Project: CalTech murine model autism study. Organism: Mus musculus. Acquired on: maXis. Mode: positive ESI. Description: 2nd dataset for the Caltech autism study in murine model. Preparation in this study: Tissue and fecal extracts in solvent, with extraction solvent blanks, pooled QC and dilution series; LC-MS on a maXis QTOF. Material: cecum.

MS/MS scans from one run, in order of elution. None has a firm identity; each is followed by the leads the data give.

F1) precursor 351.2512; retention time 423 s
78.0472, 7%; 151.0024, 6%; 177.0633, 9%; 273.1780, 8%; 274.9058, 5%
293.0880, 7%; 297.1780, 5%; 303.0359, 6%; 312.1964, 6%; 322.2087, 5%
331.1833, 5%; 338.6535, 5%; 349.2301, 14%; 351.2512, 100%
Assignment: Tentative composition C21H35O4+. This scan alone may not settle the call.

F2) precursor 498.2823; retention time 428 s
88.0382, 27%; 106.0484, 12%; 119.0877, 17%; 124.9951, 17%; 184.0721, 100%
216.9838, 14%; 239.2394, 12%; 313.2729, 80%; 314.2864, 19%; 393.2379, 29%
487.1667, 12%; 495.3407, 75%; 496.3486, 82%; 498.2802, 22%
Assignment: Tentative composition C22H45NO9P+. Class: Glycerophospholipids.
Peak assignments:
88.0382 C3H6NO2+
106.0484 C3H8NO3+
184.0721 C5H15NO4P+
313.2729 C19H37O3+
393.2379 C19H38O6P+
498.2802 C22H45NO9P+ precursor

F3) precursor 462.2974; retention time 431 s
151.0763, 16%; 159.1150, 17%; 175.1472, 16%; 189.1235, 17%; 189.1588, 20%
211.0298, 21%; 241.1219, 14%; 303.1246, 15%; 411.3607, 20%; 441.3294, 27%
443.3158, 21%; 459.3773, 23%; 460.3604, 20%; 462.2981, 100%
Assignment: Tentative composition C23H45NO6P+. This scan alone may not settle the call. Some main peaks are unassigned, so the spectrum may be mixed.

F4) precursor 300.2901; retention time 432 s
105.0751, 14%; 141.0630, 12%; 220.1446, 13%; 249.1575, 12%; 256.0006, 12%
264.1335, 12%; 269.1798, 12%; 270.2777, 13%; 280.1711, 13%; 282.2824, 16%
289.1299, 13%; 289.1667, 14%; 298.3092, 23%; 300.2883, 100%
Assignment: Tentative composition C18H38NO2+. Some main peaks are unassigned, so the spectrum may be mixed.

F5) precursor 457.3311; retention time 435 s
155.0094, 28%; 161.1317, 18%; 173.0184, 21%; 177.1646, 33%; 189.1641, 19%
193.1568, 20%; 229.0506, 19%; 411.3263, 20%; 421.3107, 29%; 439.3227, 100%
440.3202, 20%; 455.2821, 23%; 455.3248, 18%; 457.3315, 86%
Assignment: Tentative composition C29H45O4+. This scan alone may not settle the call.
Peak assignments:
161.1317 C12H17+
177.1646 C13H21+
189.1641 C14H21+
193.1568 C13H21O+
411.3263 C28H43O2+
421.3107 C29H41O2+
439.3227 C29H43O3+
Chance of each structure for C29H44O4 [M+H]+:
CC(C)=CCCC1=C2C(CC3(C)C2CC(O)C2C4(C)CCC(O)C(C)C4CCC23C)OC1=O (0.24)
30-Norhederagenin, C=C1CCC2(C(=O)O)CCC3(C)C(=CCC4C5(C)CCC(O)C(C)(CO)C5CCC43C)C2C1 (0.05)
something else (0.71)

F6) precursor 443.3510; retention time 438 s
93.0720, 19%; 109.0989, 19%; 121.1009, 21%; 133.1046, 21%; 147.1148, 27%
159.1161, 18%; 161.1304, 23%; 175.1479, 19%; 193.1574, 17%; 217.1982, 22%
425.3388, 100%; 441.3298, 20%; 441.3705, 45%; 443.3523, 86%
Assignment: The ion is C29H47O3+.

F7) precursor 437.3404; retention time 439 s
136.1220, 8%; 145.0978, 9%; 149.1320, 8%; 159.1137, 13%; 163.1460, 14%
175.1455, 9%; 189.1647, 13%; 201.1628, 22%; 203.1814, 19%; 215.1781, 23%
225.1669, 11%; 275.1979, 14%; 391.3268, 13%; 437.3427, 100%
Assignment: The ion is C30H45O2+.

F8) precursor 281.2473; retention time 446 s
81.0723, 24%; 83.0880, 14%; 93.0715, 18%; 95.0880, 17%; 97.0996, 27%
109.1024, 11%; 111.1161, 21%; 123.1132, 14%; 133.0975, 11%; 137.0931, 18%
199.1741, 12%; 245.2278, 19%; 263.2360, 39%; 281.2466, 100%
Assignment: The ion is C18H33O2+. This scan alone may not settle the call.
